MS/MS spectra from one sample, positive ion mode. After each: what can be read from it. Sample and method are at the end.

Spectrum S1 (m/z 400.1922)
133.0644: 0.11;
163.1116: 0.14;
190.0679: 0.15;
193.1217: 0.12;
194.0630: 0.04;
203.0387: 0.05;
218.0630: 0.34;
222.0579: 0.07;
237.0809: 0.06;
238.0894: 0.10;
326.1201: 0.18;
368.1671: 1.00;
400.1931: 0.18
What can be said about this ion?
Precursor loses CH4O to 368.1671. Tentative formulas, best first: C23H30NO3S+ (score 0.86, explains 100%). If right, neutral C23H29NO3S, [M+H]+. Assuming C23H30NO3S+: fragments: 368.1671 C22H26NO2S+, 326.1201 C19H20NO2S+, 238.0894 C12H16NO2S+, 222.0579 C11H12NO2S+, 218.0630 C12H12NOS+, 194.0630 C10H12NOS+, 193.1217 C12H17O2+, 190.0679 C11H12NS+, 163.1116 C11H15O+, 133.0644 C9H9O+. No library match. tR 5.8 min.

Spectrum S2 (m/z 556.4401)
89.0596: 1.00 (C4H9O2+);
103.0341: 0.05;
113.0592: 0.10 (C6H9O2+);
115.0750: 0.09 (C6H11O2+);
117.0904: 0.07 (C6H13O2+);
119.0855: 0.05 (C9H11+);
133.0859: 0.56 (C6H13O3+);
152.8298: 0.05;
177.1111: 0.10 (C8H17O4+);
268.7025: 0.05;
283.1752: 0.06 (C12H27O7+);
293.2029: 0.06;
510.1971: 0.22
What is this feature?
[M+NH4]+ of C28H58O9; probably Octaethylene glycol monododecyl ether, CCCCCCCCCCCCOCCOCCOCCOCCOCCOCCOCCOCCO or a near isomer. Class: Organooxygen compounds. (p = 0.74). tR 5.8 min.
Structure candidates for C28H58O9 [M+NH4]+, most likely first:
- 74% Octaethylene glycol monododecyl ether, CCCCCCCCCCCCOCCOCCOCCOCCOCCOCCOCCOCCO
- 26% something else

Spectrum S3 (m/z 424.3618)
85.1011: 0.18 (C6H13+);
89.0595: 1.00;
133.0855: 0.59;
151.0961: 0.04 (C6H15O4+);
177.1117: 0.12;
239.1483: 0.20 (C10H23O6+);
257.2469: 0.05;
407.3357: 0.30 (C22H47O6+)
What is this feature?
[M+NH4]+ of C22H46O6; probably Laureth-5, CCCCCCCCCCCCOCCOCCOCCOCCOCCO or a near isomer. Class: Organooxygen compounds. (p = 0.82). tR 5.8 min.
Structure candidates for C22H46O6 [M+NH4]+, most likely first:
- 82% Laureth-5, CCCCCCCCCCCCOCCOCCOCCOCCOCCO
- 18% something else

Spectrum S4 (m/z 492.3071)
79.0647: 0.05;
81.0698: 0.04 (C6H9+);
85.1010: 0.10 (C6H13+);
87.0439: 0.59 (C4H7O2+);
88.0472: 0.07;
89.0595: 0.66;
97.0645: 0.06 (C6H9O+);
99.0801: 0.16 (C6H11O+);
101.0958: 0.10 (C6H13O+);
108.0854: 0.26;
115.0750: 0.33 (C6H11O2+);
116.0783: 0.05;
117.0906: 0.58 (C6H13O2+);
118.0939: 0.09;
133.0855: 0.46;
137.1061: 0.06;
155.0253: 0.18 (C8H8ClO+);
157.1219: 0.14 (C9H17O2+);
169.0410: 0.06 (C9H10ClO+);
175.1323: 0.29 (C9H19O3+);
176.1357: 0.07;
177.1117: 0.09;
183.0566: 0.06 (C10H12ClO+);
199.0513: 0.04 (C10H12ClO2+);
233.1740: 0.13 (C12H25O4+);
234.1773: 0.05;
261.0879: 0.05 (C12H18ClO4+);
281.1655: 1.00;
325.1916: 0.24;
349.1406: 0.07 (C16H26ClO6+);
369.2183: 0.08;
447.3454: 0.07;
475.2807: 0.29 (C25H44ClO6+)
Best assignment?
C25H47ClNO6+; most likely C25H43ClO6 as [M+NH4]+. No structure assigned. A better scan would help confirm this. (p = 0.81). tR 5.8 min.
Structure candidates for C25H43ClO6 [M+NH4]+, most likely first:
- 11% CCCCCCCCCc1ccc(OCCOCCOCCOCCOCCO)c(Cl)c1 (in silico)
- 4% CCCCCCC(C)(C)c1ccc(OCCOCCOCCOCCOCCO)c(Cl)c1 (in silico)
- 85% something else

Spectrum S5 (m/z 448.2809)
85.1010: 0.16 (C6H13+);
89.0595: 0.80;
91.0540: 0.08 (C7H7+);
133.0855: 0.40;
155.0253: 0.39 (C8H8ClO+);
169.0410: 0.07 (C9H10ClO+);
177.1117: 0.09;
183.0566: 0.05 (C10H12ClO+);
199.0514: 0.13 (C10H12ClO2+);
217.0621: 0.06 (C10H14ClO3+);
243.0775: 0.06 (C12H16ClO3+);
281.1656: 1.00;
305.1136: 0.43 (C14H22ClO5+);
325.1918: 0.22;
356.2154: 0.07;
369.2171: 0.04 (C21H34ClO3+);
431.2548: 0.32 (C23H40ClO5+);
448.2785: 0.14 (precursor)
Best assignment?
C23H43ClNO5+; most likely C23H39ClO5 as [M+NH4]+. No structure assigned. (p = 0.74). tR 5.8 min.

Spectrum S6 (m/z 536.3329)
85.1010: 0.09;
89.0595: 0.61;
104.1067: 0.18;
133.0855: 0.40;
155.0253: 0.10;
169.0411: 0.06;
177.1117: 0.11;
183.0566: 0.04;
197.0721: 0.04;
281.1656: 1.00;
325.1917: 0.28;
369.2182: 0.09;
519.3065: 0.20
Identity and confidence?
Precursor loses NH3 to 519.3065. Low-mass fragments fit 133.0855 C6H13O3+, 104.1067 C5H14NO+, 89.0595 C4H9O2+, 85.1010 C6H13+. Possible markers: 133.0855 (polyethylene glycol unit), 104.1067 (choline), 89.0595 (polyethylene glycol unit). Formula: undetermined. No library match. tR 5.8 min.

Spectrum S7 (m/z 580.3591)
85.1011: 0.08 (C6H13+);
89.0595: 0.58;
133.0855: 0.41;
137.0593: 0.22 (C8H9O2+);
155.0255: 0.08 (C8H8ClO+);
169.0410: 0.11 (C9H10ClO+);
177.1116: 0.10;
197.0722: 0.05 (C11H14ClO+);
281.1656: 1.00 (C17H26ClO+);
284.1031: 0.05 (C14H19ClNO3+);
325.1917: 0.28;
337.1424: 0.09;
369.2183: 0.12;
446.1709: 0.04;
563.3332: 0.13 (C29H52ClO8+)
Identity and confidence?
C29H55ClNO8+; most likely C29H51ClO8 as [M+NH4]+. No structure assigned. (p = 0.78). tR 5.8 min.
Structure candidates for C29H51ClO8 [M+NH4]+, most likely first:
- 16% CCCCCCCCCc1ccc(OCCOCCOCCOCCOCCOCCOCCO)c(Cl)c1 (in silico)
- 84% something else

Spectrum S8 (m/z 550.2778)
137.0593: 1.00 (C8H9O2+);
151.0748: 0.06 (C9H11O2+);
163.0749: 0.09 (C10H11O2+);
165.0908: 0.08 (C10H13O2+);
177.0904: 0.04 (C11H13O2+);
257.0790: 0.08;
269.0794: 0.04 (C16H13O4+);
284.1030: 0.21 (C17H16O4+•);
293.1157: 0.11 (C19H17O3+);
296.1030: 0.09;
298.1183: 0.08;
310.1183: 0.05;
319.1315: 0.04 (C21H19O3+);
322.1190: 0.09;
325.1422: 0.05 (C20H21O4+);
331.1320: 0.04 (C22H19O3+);
337.1423: 0.42 (C21H21O4+);
363.1601: 0.04;
414.1450: 0.08;
446.1710: 0.23 (C27H26O6+•);
455.1837: 0.06 (C29H27O5+);
487.2100: 0.07 (C30H31O6+)
Identity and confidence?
Ion formula probably C32H40NO7+. (p = 0.77). tR 5.8 min.

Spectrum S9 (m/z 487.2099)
137.0593: 1.00 (C8H9O2+);
151.0748: 0.10 (C9H11O2+);
163.0748: 0.09 (C10H11O2+);
177.0906: 0.06 (C11H13O2+);
201.0903: 0.07 (C13H13O2+);
270.0890: 0.05;
279.0996: 0.04;
284.1033: 0.06;
291.1006: 0.05 (C19H15O3+);
293.1129: 0.04;
295.0951: 0.05 (C18H15O4+);
296.1028: 0.05;
297.1120: 0.04 (C18H17O4+);
299.1295: 0.05;
305.1167: 0.05 (C20H17O3+);
307.0951: 0.04 (C19H15O4+);
309.1105: 0.06 (C19H17O4+);
322.1190: 0.11 (C20H18O4+•);
325.1419: 0.04 (C20H21O4+);
331.1312: 0.04 (C22H19O3+);
337.1420: 0.17 (C21H21O4+);
363.1613: 0.05;
399.1214: 0.07 (C25H19O5+);
405.1327: 0.05 (C24H21O6+);
413.1353: 0.04;
414.1454: 0.19 (C26H22O5+•);
415.1522: 0.04 (C26H23O5+);
423.1573: 0.06 (C28H23O4+);
431.1472: 0.07 (C26H23O6+);
446.1708: 0.43 (C27H26O6+•);
455.1841: 0.12 (C29H27O5+);
487.2071: 0.13 (precursor)
Identity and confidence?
Ion formula probably C30H31O6+. (p = 0.78). tR 5.8 min.

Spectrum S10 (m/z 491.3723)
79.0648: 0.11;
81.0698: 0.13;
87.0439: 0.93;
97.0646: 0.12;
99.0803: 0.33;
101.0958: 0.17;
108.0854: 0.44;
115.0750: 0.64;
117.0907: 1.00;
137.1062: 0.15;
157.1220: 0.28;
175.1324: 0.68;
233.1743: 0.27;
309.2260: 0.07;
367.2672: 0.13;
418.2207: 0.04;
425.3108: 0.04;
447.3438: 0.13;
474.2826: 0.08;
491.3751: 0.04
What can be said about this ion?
Low-mass fragments fit 157.1220 C9H17O2+, 117.0907 C6H13O2+, 115.0750 C6H11O2+, 101.0958 C6H13O+, 99.0803 C6H11O+, 97.0646 C6H9O+, 87.0439 C4H7O2+, 81.0698 C6H9+. Tentative formulas, best first: C30H51O5+ (score 0.36, explains 66%). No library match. tR 5.9 min.

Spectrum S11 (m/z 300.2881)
81.0698: 0.11 (C6H9+);
83.0854: 0.11 (C6H11+);
85.1010: 0.13 (C6H13+);
95.0853: 0.20 (C7H11+);
97.1010: 0.07 (C7H13+);
109.1009: 0.11 (C8H13+);
123.1163: 0.05 (C9H15+);
239.2360: 0.04 (C16H31O+);
282.2780: 0.23 (C18H36NO+);
283.2621: 0.76 (C18H35O2+);
300.2884: 1.00 (precursor)
Best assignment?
[M+H]+ of C18H37NO2; probably Palmitoylethanolamide, CCCCCCCCCCCCCCCC(=O)NCCO or a near isomer. Class: Organonitrogen compounds. (p = 0.76). tR 5.9 min.
Structure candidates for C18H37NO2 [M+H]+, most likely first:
- 76% Palmitoylethanolamide, CCCCCCCCCCCCCCCC(=O)NCCO
- 4% 2-aminoethyl hexadecanoate, CCCCCCCCCCCCCCCC(=O)OCCN
- 20% something else

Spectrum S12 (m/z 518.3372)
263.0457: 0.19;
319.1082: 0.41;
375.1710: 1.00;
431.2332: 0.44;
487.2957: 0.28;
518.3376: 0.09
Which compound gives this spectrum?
Precursor loses CH5N to 487.2957. Tentative formulas, best first: C30H49NO4P+ (score 0.40, explains 100%). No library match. tR 5.9 min.

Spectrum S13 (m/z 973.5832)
263.0457: 0.22 (C13H12O4P+);
319.1082: 0.44 (C17H20O4P+);
375.1708: 1.00 (C21H28O4P+);
431.2331: 0.38 (C25H36O4P+);
487.2953: 0.17
Identity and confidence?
Ion formula probably C58H87O8P2+. (p = 0.83). tR 5.9 min.
Structure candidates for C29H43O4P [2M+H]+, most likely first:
- 30% CC(C)(C)c1cc2c(c(C(C)(C)C)c1)OP(=O)(O)Oc1c(cc(C(C)(C)C)cc1C(C)(C)C)C2
- 70% something else

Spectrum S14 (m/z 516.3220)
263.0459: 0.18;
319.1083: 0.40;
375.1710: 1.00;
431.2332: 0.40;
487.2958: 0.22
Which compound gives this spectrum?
Ion formula probably C32H42N3O3+. A better scan would help confirm this. tR 5.9 min.

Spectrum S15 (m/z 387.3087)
75.0441: 1.00 (C3H7O2+);
81.0698: 0.55 (C6H9+);
83.0490: 0.06 (C5H7O+);
83.0854: 0.43 (C6H11+);
85.1011: 0.38 (C6H13+);
87.0439: 0.08 (C4H7O2+);
95.0853: 0.89 (C7H11+);
97.1009: 0.22 (C7H13+);
107.0852: 0.05 (C8H11+);
109.1009: 0.49 (C8H13+);
111.1164: 0.07 (C8H15+);
123.1163: 0.31 (C9H15+);
125.1316: 0.06 (C9H17+);
131.0699: 0.51 (C6H11O3+);
137.1325: 0.13 (C10H17+);
221.2252: 0.06 (C16H29+);
239.2362: 0.38 (C16H31O+);
313.2739: 0.12 (C19H37O3+);
387.3088: 0.20 (precursor)
What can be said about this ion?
C22H43O5+; most likely C22H42O5 as [M+H]+. No structure assigned. (p = 0.73). tR 6.0 min.
Structure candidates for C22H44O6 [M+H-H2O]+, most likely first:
- 5% [3-(2,3-dihydroxypropoxy)-2-hydroxypropyl] hexadecanoate, CCCCCCCCCCCCCCCC(=O)OCC(O)COCC(O)CO
- 95% something else

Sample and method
Organism or sample type: Homo sapiens
Mass spectrometer: Q Exactive
Preparation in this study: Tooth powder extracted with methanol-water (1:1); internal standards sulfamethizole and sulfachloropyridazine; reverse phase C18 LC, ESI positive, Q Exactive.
Clinical group: no disease reported
Material: tooth powder
Extract: methanol-water (1:1)
Method: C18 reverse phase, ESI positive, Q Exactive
Project: phase2 1000 teeth
Keywords: Teeth, Stains
